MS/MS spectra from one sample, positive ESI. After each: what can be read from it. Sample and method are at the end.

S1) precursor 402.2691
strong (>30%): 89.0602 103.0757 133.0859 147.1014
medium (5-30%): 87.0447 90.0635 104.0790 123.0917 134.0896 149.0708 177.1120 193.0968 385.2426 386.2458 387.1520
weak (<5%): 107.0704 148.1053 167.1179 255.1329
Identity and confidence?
Likely COCCOCCOCCOCCOCCOCCOCCOCCO (C17H36O9, [M+NH4]+). Likely class: Organooxygen compounds. Confidence 0.76. tR 151 s.
Chance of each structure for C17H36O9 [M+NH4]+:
  COCCOCCOCCOCCOCCOCCOCCOCCO: 76%
  none of these: 24%
Assigned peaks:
  385.2426 C17H37O9+ (loss of NH3)
  177.1120 C8H17O4+
  147.1014 C7H15O3+ (*CCOCCOCCOC)
  107.0704 C4H11O3+ (*OCCOCCO)
  103.0757 C5H11O2+ (*CCOCCOC)
  89.0602 C4H9O2+
  87.0447 C4H7O2+

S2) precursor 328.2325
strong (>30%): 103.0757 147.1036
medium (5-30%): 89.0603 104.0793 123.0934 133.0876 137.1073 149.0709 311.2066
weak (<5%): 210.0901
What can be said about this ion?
Tentatively COCCOCCOCCOCCOCCOCCOC (C14H30O7, [M+NH4]+). Confidence 0.70. tR 152 s.
Chance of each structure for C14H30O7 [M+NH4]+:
  COCCOCCOCCOCCOCCOCCOC: 70%
  none of these: 30%
Assigned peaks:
  311.2066 C14H31O7+ (loss of NH3)
  147.1036 C7H15O3+ (loss of C7H19NO4)
  103.0757 C5H11O2+
  89.0603 C4H9O2+

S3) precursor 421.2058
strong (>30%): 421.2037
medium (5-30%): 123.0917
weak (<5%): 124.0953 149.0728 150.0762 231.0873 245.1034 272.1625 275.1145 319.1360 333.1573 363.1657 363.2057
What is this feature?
Ion formula C17H34NaO10+; adduct and structure open. Another ion of the same compound would help confirm this. tR 148 s.

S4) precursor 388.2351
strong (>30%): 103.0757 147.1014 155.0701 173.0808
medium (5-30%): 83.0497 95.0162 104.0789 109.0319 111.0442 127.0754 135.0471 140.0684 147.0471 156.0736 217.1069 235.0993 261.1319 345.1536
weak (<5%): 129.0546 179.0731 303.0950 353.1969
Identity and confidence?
Tentative composition C20H30N5O3+. Another ion of the same compound would help confirm this. Confidence 0.54. tR 155 s.
Assigned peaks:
  353.1969 C20H25N4O2+ (loss of H2O + NH3)
  217.1069 C11H13N4O+ (loss of C9H17NO2)
  147.1014 C7H15O3+
  129.0546 C6H9O3+
  127.0754 C7H11O2+
  111.0442 C6H7O2+
  103.0757 C5H11O2+
  83.0497 C5H7O+

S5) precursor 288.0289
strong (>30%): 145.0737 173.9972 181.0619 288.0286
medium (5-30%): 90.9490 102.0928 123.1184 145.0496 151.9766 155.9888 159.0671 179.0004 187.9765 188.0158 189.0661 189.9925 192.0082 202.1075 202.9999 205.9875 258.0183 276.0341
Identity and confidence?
Losses from the precursor: CH2O to 258.0183, C5H8O4 to 155.9888. tR 147 s.

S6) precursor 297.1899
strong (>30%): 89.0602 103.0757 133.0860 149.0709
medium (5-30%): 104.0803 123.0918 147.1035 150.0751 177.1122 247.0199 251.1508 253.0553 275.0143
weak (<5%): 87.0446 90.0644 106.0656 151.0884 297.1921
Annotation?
Ion formula C13H29O7+; adduct and structure open. Confidence 1.00. tR 152 s.
Assigned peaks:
  297.1921 precursor
  251.1508 C11H23O6+ (loss of C2H6O)
  177.1122 C8H17O4+ (loss of C5H12O3)
  147.1035 C7H15O3+ (loss of C6H14O4)
  103.0757 C5H11O2+ (loss of C8H18O5)
  89.0602 C4H9O2+

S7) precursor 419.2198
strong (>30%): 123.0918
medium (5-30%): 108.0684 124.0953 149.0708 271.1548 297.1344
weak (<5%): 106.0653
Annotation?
Tentatively Cc1ccc(NC(=O)NC(C)c2ccccn2)cc1NC(=O)NC(C)c1ccccn1 or a related isomer (C23H26N6O2, [M+H]+). Confidence 0.51. tR 151 s.
Assigned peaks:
  297.1344 C16H17N4O2+ (loss of C7H10N2)
  271.1548 C15H19N4O+ (loss of C8H8N2O)
  149.0708 C8H9N2O+
  123.0918 C7H11N2+
  106.0653 C7H8N+

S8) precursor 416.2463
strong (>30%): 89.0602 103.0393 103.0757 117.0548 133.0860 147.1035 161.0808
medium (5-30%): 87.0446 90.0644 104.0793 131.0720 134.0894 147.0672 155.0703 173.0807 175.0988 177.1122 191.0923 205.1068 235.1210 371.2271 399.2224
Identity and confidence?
Tentatively COC(=O)COCCOCCOCCOCCOCCOCCOCCO or a related isomer (C17H34O10, [M+NH4]+). Confidence 0.50. tR 148 s.
Assigned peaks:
  399.2224 C17H35O10+ (loss of NH3)
  371.2271 C16H35O9+ (loss of CH3NO)
  205.1068 C9H17O5+
  191.0923 C8H15O5+
  177.1122 C8H17O4+
  175.0988 C8H15O4+
  173.0807 C8H13O4+
  161.0808 C7H13O4+
  147.1035 C7H15O3+
  147.0672 C6H11O4+
  131.0720 C6H11O3+
  117.0548 C5H9O3+
  103.0757 C5H11O2+
  103.0393 C4H7O3+
  89.0602 C4H9O2+
  87.0446 C4H7O2+

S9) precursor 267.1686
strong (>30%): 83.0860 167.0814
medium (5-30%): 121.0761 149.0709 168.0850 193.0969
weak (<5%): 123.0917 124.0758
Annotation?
Tentative composition C14H23N2O3+. Confidence 0.86. tR 147 s.
Assigned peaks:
  193.0969 C10H13N2O2+ (loss of C4H10O)
  167.0814 C8H11N2O2+ (loss of C6H12O)
  149.0709 C8H9N2O+ (loss of C6H14O2)
  123.0917 C7H11N2+ (loss of C7H12O3)
  121.0761 C7H9N2+ (loss of C7H14O3)
  83.0860 C6H11+ (loss of C8H12N2O3)

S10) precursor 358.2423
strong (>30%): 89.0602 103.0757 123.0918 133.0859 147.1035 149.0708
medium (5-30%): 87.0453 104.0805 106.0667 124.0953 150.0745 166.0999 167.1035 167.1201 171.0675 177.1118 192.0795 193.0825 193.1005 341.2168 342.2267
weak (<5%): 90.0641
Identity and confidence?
C15H36NO8+; most likely C15H32O8 as [M+NH4]+. No structure assigned. Confidence 0.91. tR 157 s.
Chance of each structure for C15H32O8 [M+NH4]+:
  COCCOCCOCCOCCOCCOCCOCCO: 44%
  none of these: 56%
Assigned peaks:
  341.2168 C15H33O8+ (loss of NH3)
  177.1118 C8H17O4+ (loss of C7H19NO4)
  171.0675 C8H11O4+ (loss of C7H25NO4)
  147.1035 C7H15O3+
  103.0757 C5H11O2+
  89.0602 C4H9O2+
  87.0453 C4H7O2+

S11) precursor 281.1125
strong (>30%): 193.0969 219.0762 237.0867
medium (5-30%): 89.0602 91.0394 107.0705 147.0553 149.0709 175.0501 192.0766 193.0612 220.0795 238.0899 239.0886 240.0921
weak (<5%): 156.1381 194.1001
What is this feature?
Candidate ion formulas, none certain: C13H17N2O5+ 0.36. Losses from the precursor: C5H8O4 to 149.0709. Low-mass fragments fit 107.0705 C4H11O3+, 89.0602 C4H9O2+. Possible markers: 89.0602 (polyethylene glycol unit). tR 148 s.

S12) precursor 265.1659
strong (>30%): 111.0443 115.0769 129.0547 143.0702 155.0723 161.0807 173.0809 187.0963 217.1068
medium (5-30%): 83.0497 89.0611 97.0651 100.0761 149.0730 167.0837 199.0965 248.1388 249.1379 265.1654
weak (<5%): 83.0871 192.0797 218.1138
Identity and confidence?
Tentative composition C13H21N4O2+. Confidence 0.51. tR 157 s.
Assigned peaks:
  265.1654 precursor
  249.1379 C12H17N4O2+ (loss of CH4)
  248.1388 C13H18N3O2+ (loss of NH3)
  199.0965 C11H11N4+ (loss of C2H10O2)
  167.0837 C8H11N2O2+ (loss of C5H10N2)
  149.0730 C8H9N2O+ (loss of C5H12N2O)
  115.0769 C6H11O2+ (loss of C7H10N4)
  111.0443 C6H7O2+ (loss of C7H14N4)
  100.0761 C5H10NO+ (loss of C8H11N3O)
  97.0651 C6H9O+ (loss of C7H12N4O)
  83.0871 C6H11+ (loss of C7H10N4O2)
  83.0497 C5H7O+ (loss of C8H14N4O)

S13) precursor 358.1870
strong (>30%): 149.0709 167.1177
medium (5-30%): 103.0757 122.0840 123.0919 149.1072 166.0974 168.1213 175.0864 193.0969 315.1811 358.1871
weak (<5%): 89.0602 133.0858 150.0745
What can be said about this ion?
C18H24N5O3+; most likely C18H23N5O3 as [M+H]+. No structure assigned. Confidence 0.86. tR 151 s.
Assigned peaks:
  358.1871 precursor
  315.1811 C17H23N4O2+ (loss of HNCO)
  193.0969 C10H13N2O2+ (loss of C8H11N3O)
  175.0864 C10H11N2O+ (loss of C8H13N3O2)
  167.1177 C9H15N2O+ (loss of C9H9N3O2)
  166.0974 C8H12N3O+ (loss of C10H12N2O2)
  149.1072 C9H13N2+
  149.0709 C8H9N2O+
  123.0919 C7H11N2+
  103.0757 C5H11O2+

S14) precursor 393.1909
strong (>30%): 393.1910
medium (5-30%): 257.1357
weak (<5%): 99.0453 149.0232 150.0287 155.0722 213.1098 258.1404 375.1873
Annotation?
Candidate ion formulas, none certain: C22H25N4O3+ 0.18. tR 156 s.

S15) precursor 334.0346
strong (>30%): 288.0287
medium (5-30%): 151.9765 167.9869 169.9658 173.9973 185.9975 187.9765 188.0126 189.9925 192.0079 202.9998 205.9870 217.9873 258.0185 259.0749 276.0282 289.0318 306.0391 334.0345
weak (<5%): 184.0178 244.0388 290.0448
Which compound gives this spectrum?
Reads as iron adduct ion (FeC11H18O8+). Confidence 0.80. tR 148 s.

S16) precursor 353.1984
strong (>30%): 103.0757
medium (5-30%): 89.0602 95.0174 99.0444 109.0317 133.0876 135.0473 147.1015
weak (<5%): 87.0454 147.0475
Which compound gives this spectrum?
Tentative composition C20H25N4O2+. Another ion of the same compound would help confirm this. Confidence 0.58. tR 157 s.
Assigned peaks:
  103.0757 C5H11O2+
  99.0444 C5H7O2+

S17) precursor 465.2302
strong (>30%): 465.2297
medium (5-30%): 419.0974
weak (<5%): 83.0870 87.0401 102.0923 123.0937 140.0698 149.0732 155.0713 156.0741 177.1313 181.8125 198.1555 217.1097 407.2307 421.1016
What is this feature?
Tentative composition C19H38NaO11+. Another ion of the same compound would help confirm this. tR 158 s.

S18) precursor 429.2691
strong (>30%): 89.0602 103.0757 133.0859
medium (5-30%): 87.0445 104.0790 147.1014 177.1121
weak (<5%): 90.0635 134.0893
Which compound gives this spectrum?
Likely nonaethylene glycol monomethyl ether, COCCOCCOCCOCCOCCOCCOCCOCCOCCO (C19H40O10, [M+H]+). Likely class: Organooxygen compounds. Confidence 0.76. tR 153 s.
Chance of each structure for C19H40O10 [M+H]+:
  nonaethylene glycol monomethyl ether, COCCOCCOCCOCCOCCOCCOCCOCCOCCO: 76%
  none of these: 24%
Assigned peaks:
  177.1121 C8H17O4+
  147.1014 C7H15O3+ (*CCOCCOCCOC)
  103.0757 C5H11O2+ (*CCOCCOC)
  89.0602 C4H9O2+
  87.0445 C4H7O2+

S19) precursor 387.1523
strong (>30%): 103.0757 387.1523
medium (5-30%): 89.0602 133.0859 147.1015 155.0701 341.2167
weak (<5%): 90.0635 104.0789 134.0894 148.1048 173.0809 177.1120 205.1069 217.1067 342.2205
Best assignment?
Tentative composition C18H24N2NaO6+. Another ion of the same compound would help confirm this. Confidence 0.89. tR 158 s.
Assigned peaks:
  387.1523 precursor
  177.1120 C8H17O4+
  147.1015 C7H15O3+
  103.0757 C5H11O2+
  89.0602 C4H9O2+

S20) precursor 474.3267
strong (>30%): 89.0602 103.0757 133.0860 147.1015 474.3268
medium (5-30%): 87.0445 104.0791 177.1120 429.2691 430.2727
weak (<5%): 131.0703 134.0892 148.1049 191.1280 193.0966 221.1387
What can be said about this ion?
C21H48NO10+; most likely C21H44O10 as [M+NH4]+. No structure assigned. A better scan would help confirm this. Confidence 0.91. tR 153 s.
Assigned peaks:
  474.3268 precursor
  429.2691 C19H41O10+ (loss of C2H7N)
  221.1387 C10H21O5+
  177.1120 C8H17O4+
  147.1015 C7H15O3+
  103.0757 C5H11O2+
  89.0602 C4H9O2+
  87.0445 C4H7O2+

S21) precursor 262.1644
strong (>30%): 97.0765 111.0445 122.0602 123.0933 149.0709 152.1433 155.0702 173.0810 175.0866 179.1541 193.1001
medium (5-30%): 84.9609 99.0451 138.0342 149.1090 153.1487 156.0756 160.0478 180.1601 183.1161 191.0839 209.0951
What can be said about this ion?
Tentative composition C12H24NO5+. A better scan would help confirm this. Some main peaks are unassigned, so the spectrum may be mixed. tR 157 s.

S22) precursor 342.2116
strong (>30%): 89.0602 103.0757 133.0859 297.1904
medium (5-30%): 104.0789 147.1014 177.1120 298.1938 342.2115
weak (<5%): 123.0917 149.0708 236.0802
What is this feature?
Tentatively COCCOCCOCCOCCOCCOCCOC=O or a related isomer (C14H28O8, [M+NH4]+). Confidence 0.51. tR 150 s.
Chance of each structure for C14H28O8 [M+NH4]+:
  COCCOCCOCCOCCOCCOCCOC=O: 33%
  none of these: 67%
Assigned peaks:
  342.2115 precursor
  297.1904 C13H29O7+ (loss of CH3NO)
  177.1120 C8H17O4+ (loss of C6H15NO4)
  147.1014 C7H15O3+ (loss of C7H17NO5)
  103.0757 C5H11O2+
  89.0602 C4H9O2+

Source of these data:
Source: Homo sapiens
Instrument: Q Exactive
Study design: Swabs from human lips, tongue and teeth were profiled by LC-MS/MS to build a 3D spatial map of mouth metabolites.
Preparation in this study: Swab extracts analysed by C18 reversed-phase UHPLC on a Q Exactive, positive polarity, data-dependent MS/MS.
Material: mouth swab
Method: C18 RP-UHPLC, Q Exactive, positive mode
Project: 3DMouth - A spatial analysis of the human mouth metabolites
